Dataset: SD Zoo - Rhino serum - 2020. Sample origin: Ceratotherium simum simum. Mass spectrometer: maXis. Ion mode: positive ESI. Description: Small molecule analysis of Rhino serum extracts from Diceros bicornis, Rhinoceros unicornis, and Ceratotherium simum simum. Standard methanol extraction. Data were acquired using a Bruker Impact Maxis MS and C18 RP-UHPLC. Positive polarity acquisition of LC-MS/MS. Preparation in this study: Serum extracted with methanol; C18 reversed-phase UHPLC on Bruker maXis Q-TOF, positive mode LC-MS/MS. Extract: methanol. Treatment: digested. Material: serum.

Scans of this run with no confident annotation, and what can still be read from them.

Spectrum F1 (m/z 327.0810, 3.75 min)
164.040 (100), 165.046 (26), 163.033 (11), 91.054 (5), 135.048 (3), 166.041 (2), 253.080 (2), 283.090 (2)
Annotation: Ranked ion formulas (unconfirmed): C17H15N2O3S+ (score 0.56, explains 100%); C14H13F2N2O5+ (score 0.34, explains 100%). If right, neutral C17H14N2O3S, [M+H]+. Assuming C17H15N2O3S+: peaks explained: 163.033 C8H7N2S+, 91.054 C7H7+.

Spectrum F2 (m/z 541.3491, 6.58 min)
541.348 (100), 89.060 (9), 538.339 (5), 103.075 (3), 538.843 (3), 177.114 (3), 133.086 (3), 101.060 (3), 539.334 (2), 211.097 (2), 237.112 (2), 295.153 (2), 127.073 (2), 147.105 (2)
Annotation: Small ions: 89.060 C4H9O2+.

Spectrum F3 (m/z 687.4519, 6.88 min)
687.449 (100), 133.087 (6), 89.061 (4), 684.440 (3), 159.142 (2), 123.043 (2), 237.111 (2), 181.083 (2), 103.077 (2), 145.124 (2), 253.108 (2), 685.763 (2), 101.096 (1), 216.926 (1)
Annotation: Small ions: 103.077 C5H11O2+, 89.061 C4H9O2+.

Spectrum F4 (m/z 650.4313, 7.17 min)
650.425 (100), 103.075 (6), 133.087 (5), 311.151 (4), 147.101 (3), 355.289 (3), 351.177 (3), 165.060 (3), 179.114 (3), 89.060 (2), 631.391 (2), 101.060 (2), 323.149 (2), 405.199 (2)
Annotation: Best ion formula, uncertain: C29H64NO14+. This spectrum alone may not be enough to confirm it. Confidence 0.58.
Assigned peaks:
- m/z 89.060 C4H9O2+
- m/z 101.060 C5H9O2+
- m/z 103.075 C5H11O2+
- m/z 133.087 C6H13O3+
- m/z 147.101 C7H15O3+
- m/z 311.151 C16H23O6+
- m/z 323.149 C17H23O6+
- m/z 405.199 C15H33O12+
- m/z 650.425 precursor

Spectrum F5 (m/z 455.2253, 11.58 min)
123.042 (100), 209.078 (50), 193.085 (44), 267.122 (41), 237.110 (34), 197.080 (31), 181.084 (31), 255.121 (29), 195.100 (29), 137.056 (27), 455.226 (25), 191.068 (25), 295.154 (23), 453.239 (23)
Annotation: C21H36NaO9+; most likely C21H36O9 as [M+Na]+. No structure assigned. Confidence 0.88.
Assigned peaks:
- m/z 123.042 C5H8NaO2+
- m/z 137.056 C6H10NaO2+
- m/z 181.084 C8H14NaO3+
- m/z 191.068 C9H12NaO3+
- m/z 209.078 C9H14NaO4+
- m/z 455.226 precursor
